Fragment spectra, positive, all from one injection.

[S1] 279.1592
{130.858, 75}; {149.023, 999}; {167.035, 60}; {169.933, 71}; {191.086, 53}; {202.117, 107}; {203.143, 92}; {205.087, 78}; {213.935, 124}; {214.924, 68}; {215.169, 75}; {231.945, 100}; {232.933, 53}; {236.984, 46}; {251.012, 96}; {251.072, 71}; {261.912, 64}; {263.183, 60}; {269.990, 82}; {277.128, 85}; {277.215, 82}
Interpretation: Tentatively Dibutyl phthalate, CCCCOC(=O)c1ccccc1C(=O)OCCCC or a related isomer (C16H22O4, [M+H]+). Class: Benzene and substituted derivatives. Retention time: 14.8 min.
Peak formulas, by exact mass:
- 149.023: C8H5O3+ (loss of C8H18O)
- 167.035: C8H7O4+ (loss of C8H16)
- 191.086: C15H11+ (loss of CH12O4)
- 203.143: C14H19O+ (loss of C2H4O3)
- 205.087: C12H13O3+ (loss of C4H10O)
Ranked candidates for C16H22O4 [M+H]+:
- Dibutyl phthalate, CCCCOC(=O)c1ccccc1C(=O)OCCCC 0.11
- 2-O-butan-2-yl 1-O-butyl benzene-1,2-dicarboxylate, CCCCOC(=O)c1ccccc1C(=O)OC(C)CC 0.05
- Octyl hydrogen phthalate, CCCCCCCCOC(=O)c1ccccc1C(=O)O 0.04
- not listed 0.80

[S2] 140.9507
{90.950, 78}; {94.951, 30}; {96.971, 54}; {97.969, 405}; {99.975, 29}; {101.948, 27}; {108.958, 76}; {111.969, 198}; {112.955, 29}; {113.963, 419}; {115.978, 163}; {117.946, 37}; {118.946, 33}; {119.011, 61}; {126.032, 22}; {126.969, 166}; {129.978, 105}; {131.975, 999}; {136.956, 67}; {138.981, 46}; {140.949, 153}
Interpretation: Likely inorganic or metal-containing ion. Retention time: 13.6 min.

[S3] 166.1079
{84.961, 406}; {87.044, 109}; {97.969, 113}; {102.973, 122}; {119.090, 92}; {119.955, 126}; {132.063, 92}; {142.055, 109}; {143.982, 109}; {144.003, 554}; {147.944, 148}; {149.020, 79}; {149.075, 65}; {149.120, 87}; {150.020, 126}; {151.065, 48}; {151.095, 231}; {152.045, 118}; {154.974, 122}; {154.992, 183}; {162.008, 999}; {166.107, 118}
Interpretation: Best ion formula, uncertain: C6H16NO4+. This spectrum alone may not be enough to confirm it. Some main peaks are unassigned, so the spectrum may be mixed. Retention time: 14.2 min.

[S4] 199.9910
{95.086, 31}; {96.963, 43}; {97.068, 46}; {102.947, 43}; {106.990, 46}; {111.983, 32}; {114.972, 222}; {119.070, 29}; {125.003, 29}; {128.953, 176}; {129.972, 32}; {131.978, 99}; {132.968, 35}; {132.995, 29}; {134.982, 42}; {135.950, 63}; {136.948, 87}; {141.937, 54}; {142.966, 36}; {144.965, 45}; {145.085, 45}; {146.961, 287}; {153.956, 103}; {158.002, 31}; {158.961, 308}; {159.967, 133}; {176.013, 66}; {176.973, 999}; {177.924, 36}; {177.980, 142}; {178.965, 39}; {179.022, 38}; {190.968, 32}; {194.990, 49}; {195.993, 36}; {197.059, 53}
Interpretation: Likely inorganic or metal-containing ion. Retention time: 14.2 min.

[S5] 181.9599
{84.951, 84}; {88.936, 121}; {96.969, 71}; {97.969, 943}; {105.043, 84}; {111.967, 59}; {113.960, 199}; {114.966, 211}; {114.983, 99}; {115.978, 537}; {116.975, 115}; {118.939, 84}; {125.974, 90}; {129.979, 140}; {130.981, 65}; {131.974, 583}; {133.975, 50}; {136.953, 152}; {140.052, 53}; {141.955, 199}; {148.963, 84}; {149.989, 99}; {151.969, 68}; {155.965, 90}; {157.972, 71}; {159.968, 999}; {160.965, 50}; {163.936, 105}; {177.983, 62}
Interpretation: Likely inorganic or metal-containing ion. Retention time: 15.0 min.

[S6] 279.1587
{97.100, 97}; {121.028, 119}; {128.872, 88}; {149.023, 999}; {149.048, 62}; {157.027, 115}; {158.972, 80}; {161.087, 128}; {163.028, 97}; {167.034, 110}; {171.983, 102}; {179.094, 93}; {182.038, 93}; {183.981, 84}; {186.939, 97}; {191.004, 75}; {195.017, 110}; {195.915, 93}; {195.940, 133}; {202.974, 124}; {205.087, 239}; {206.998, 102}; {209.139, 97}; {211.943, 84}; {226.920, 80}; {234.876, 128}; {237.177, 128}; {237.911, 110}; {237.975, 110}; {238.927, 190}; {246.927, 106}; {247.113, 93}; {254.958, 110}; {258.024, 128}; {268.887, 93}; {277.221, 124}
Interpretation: Ion C16H23O4+, likely [M+H]+ of C16H22O4; structure open. Some main peaks are unassigned, so the spectrum may be mixed. Retention time: 14.2 min.

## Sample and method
MS platform: maXis
Study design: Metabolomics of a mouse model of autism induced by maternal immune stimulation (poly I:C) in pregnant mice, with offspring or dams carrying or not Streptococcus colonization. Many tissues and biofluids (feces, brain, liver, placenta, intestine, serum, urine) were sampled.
Run type: blank
Dataset: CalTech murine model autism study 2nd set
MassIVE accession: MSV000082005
